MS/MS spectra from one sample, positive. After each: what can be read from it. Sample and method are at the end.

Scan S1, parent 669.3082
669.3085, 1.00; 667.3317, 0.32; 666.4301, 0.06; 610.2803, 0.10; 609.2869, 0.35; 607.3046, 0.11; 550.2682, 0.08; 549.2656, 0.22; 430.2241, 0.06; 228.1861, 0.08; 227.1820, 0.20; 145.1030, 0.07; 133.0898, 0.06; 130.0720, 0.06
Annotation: Best ion formula, uncertain: C31H50NaO14+. A better scan would help confirm this. RT 5.8 min.

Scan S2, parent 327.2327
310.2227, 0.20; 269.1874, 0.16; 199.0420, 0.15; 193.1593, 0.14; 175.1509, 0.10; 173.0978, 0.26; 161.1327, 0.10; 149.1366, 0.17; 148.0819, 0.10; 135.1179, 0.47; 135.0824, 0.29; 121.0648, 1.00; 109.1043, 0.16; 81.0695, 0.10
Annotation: Main product ions: 135.1179 C10H15+, 121.0648 C8H9O+. Ion C22H31O2+, likely [M+H]+ of C22H30O2; structure open. Class: Steroids and steroid derivatives. (p = 0.79). RT 5.8 min.
Structure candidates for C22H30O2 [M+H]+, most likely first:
  0.14 CC(C=O)C1CCC2C3CCC4=CC(=O)C=CC4(C)C3CCC12C
  0.10 CC(CO)C1CCC2C3C=CC4=CC(=O)C=CC4(C)C3CCC12C
  0.09 C=CCC1CC2=CC(=O)C=CC2(C)C2CCC3(C)C(O)CCC3C12
  0.05 CC(=O)C1(C)CCC2C3CCC4=CC(=O)C=CC4(C)C3CC(C)C21
  0.62 other

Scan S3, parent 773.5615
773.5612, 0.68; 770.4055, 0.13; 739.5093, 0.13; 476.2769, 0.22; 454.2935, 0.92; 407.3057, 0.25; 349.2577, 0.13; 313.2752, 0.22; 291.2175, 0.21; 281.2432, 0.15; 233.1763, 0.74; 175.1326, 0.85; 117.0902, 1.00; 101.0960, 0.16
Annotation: Best ion formula, uncertain: C39H81O14+. A better scan would help confirm this. RT 5.8 min.

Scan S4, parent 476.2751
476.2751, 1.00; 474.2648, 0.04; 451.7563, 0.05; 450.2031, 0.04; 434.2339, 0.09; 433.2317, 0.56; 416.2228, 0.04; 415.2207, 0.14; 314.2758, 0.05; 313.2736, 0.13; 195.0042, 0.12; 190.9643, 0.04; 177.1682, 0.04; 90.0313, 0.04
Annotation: Peaks explained: 313.2736 C19H37O3+, 195.0042 C3H9NaO6P+. Composition C21H44NNaO7P+; not identified further. RT 5.8 min.

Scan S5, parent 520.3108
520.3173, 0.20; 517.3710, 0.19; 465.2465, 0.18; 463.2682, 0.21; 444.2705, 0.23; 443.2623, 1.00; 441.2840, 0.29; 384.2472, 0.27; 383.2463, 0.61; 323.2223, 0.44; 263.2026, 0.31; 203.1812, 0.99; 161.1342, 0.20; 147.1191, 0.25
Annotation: Composition C25H46NO10+; not identified further. A better scan would help confirm this. RT 5.8 min.

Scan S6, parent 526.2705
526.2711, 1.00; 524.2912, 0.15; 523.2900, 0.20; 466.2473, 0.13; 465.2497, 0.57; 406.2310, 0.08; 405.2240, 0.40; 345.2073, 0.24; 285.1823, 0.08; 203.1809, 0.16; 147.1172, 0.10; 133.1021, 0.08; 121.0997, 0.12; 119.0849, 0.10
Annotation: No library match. No formula scored well. By mass alone: 147.1172 C11H15+. RT 5.8 min.

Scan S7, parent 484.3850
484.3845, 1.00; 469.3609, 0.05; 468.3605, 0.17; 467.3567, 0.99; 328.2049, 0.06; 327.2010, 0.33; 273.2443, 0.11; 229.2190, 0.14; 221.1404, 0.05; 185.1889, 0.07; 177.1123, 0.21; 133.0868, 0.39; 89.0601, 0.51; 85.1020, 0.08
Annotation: Main product ions: 327.2010 C14H31O8+, 89.0601 C4H9O2+. Composition C24H54NO8+; not identified further. Class: Organooxygen compounds. (p = 0.99). RT 5.9 min.

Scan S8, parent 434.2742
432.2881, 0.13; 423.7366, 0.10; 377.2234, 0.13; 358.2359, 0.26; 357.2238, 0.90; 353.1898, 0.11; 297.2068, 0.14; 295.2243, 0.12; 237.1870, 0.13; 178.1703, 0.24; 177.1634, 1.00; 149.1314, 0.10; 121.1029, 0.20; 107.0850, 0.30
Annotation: Best ion formula, uncertain: C21H40NO8+. A better scan would help confirm this. RT 5.9 min.

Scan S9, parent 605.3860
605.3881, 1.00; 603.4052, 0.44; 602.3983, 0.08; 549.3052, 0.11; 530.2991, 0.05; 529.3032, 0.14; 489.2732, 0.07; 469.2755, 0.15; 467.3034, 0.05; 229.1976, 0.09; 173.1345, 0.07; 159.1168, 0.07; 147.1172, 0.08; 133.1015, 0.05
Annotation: Best ion formula, uncertain: C29H58NaO11+. Another ion of the same compound would help confirm this. RT 5.9 min.

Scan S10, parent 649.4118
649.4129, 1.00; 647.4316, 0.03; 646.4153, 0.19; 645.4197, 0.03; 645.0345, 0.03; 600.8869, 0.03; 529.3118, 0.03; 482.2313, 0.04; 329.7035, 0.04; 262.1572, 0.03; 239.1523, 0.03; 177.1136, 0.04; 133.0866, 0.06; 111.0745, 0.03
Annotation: Best ion formula, uncertain: C31H62NaO12+. Another ion of the same compound would help confirm this. RT 5.9 min.

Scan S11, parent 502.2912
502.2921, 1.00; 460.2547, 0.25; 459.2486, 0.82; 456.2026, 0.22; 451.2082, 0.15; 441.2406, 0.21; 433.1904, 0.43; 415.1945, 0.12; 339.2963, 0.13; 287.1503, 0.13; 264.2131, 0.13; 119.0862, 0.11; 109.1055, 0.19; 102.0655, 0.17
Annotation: Assigned ions: 459.2486 C21H41NaO7P+, 119.0862 C9H11+. A weak lead: LPE 18:1, C23H46NO7P, [M+Na]+. RT 6.0 min.

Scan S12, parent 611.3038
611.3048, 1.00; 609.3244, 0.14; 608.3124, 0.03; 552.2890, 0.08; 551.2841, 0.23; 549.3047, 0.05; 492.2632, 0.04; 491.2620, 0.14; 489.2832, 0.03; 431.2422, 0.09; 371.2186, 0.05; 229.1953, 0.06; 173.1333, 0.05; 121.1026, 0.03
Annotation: Best ion formula, uncertain: C29H48NaO12+. A better scan would help confirm this. (p = 0.82). RT 6.0 min.

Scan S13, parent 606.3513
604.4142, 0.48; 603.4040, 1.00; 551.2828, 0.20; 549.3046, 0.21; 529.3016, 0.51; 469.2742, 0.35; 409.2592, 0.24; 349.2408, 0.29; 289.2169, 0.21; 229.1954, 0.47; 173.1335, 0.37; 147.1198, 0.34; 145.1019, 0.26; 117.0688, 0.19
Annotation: Best ion formula, uncertain: C29H52NO12+. A better scan would help confirm this. RT 6.0 min.

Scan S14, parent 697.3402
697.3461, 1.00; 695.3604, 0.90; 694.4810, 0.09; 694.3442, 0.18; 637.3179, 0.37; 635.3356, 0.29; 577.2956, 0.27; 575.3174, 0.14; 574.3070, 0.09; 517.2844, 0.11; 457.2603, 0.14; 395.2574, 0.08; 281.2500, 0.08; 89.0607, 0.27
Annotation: Best ion formula, uncertain: C33H54NaO14+. A better scan would help confirm this. RT 6.0 min.

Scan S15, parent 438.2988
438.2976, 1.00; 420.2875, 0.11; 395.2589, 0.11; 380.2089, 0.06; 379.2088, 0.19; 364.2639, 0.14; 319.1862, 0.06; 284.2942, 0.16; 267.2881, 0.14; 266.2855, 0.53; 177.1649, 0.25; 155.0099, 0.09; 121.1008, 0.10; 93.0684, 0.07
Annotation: A weak lead: LPE O-16:1, C21H44NO6P, [M+H]+. A better scan would help confirm this. (p = 0.54). RT 6.0 min.

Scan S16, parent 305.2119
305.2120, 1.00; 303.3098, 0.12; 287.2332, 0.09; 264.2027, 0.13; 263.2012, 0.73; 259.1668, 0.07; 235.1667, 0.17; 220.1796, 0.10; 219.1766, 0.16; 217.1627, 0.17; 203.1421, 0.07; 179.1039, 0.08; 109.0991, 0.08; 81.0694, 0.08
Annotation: Assigned ions: 263.2012 C17H27O2+, 81.0694 C6H9+. Composition C19H29O3+; not identified further. RT 6.0 min.

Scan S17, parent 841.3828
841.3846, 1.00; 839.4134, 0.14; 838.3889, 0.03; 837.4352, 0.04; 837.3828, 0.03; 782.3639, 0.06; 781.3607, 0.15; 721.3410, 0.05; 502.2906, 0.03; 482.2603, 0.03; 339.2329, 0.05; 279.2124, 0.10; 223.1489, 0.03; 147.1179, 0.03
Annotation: Best ion formula, uncertain: C39H62NaO18+. Another ion of the same compound would help confirm this. (p = 0.73). RT 6.0 min.

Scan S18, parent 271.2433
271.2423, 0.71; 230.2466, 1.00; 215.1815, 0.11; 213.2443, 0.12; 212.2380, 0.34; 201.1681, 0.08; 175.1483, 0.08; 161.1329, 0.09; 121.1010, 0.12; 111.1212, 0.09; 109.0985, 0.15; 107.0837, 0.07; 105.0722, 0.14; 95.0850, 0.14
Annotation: Composition C20H31+; not identified further. A better scan would help confirm this. Much of the strong signal is not assigned to this ion. RT 6.0 min.

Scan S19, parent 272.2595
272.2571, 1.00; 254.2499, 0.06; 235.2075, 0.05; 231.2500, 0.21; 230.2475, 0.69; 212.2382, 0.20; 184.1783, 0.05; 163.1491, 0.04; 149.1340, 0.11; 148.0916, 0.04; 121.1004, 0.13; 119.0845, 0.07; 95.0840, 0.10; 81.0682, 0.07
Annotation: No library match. No formula scored well. Neutral losses: C2H4O2 to 212.2382. RT 6.0 min.

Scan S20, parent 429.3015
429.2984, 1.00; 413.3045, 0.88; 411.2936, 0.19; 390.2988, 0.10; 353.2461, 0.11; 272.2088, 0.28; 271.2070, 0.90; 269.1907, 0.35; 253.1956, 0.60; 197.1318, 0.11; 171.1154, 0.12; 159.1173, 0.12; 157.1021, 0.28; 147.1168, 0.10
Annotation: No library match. Ranked ion formulas (unconfirmed): C27H41O4+ (50% of fragment height). The first would be C27H40O4 as [M+H]+. Under C27H41O4+: peaks explained: 271.2070 C19H27O+, 253.1956 C19H25+. RT 6.0 min.

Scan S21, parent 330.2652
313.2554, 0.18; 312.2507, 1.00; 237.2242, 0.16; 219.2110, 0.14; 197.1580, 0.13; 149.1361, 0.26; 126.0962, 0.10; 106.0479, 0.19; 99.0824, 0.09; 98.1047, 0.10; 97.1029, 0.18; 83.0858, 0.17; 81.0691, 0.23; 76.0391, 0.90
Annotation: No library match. No formula scored well. By mass alone: 83.0858 C6H11+, 76.0391 C2H6NO2+. RT 6.1 min.

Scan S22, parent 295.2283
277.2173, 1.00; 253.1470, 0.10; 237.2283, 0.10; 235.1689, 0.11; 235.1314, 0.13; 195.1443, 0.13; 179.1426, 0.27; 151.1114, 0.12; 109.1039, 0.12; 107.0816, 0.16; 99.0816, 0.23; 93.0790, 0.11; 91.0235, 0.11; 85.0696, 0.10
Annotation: Composition C18H31O3+; not identified further. A better scan would help confirm this. (p = 0.97). RT 6.1 min.

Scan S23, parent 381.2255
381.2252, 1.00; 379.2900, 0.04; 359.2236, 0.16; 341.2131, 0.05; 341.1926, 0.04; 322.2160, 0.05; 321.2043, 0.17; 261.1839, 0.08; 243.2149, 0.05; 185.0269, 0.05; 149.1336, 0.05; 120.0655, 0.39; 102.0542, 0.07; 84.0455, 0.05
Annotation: Best ion formula, uncertain: C19H34NaO6+. A better scan would help confirm this. RT 6.1 min.

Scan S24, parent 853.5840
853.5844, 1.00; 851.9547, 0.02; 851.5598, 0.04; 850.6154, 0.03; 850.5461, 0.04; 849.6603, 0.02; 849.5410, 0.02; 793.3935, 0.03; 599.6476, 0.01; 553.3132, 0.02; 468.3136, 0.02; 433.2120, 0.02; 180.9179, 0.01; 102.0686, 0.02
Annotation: Best ion formula, uncertain: C42H86NaO15+. Another ion of the same compound would help confirm this. RT 6.1 min.

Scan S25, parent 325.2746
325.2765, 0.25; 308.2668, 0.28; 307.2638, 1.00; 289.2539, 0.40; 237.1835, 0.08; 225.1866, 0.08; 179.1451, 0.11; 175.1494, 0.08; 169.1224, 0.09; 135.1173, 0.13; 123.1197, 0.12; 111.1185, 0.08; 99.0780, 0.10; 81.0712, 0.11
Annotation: Composition C20H37O3+; not identified further. A better scan would help confirm this. (p = 0.97). RT 6.1 min.

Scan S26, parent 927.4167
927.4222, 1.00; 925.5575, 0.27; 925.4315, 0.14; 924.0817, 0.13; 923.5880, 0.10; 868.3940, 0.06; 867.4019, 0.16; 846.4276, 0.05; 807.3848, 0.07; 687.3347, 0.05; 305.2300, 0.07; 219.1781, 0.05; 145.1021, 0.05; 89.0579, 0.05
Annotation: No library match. No formula scored well. By mass alone: 145.1021 C11H13+. RT 6.1 min.

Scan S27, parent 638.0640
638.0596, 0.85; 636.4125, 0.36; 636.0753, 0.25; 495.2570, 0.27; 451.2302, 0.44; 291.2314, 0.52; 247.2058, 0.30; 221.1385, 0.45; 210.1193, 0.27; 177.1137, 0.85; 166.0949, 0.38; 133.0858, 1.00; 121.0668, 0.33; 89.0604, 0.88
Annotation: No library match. No formula scored well. By mass alone: 89.0604 C4H9O2+. RT 6.1 min.

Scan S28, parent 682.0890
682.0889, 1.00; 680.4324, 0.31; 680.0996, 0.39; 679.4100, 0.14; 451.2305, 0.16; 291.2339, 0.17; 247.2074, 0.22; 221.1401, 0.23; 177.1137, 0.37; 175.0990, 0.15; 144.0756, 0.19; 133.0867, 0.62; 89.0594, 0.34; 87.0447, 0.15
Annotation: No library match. No formula scored well. By mass alone: 89.0594 C4H9O2+, 87.0447 C4H7O2+. RT 6.1 min.

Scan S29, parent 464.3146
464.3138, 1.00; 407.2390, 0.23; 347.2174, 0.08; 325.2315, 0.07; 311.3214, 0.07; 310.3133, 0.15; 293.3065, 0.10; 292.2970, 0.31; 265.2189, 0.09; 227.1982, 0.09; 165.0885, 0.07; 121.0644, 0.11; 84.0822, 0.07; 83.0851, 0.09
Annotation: Composition C23H47NO6P+; not identified further. A better scan would help confirm this. RT 6.1 min.

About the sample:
Organism: Homo sapiens
MS platform: maXis impact HD
Material: stool (fecal swab)
Extract: 90% ethanol-water
Method: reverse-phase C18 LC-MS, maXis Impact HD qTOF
Study: American Gut Phase 1 - Metabolomics
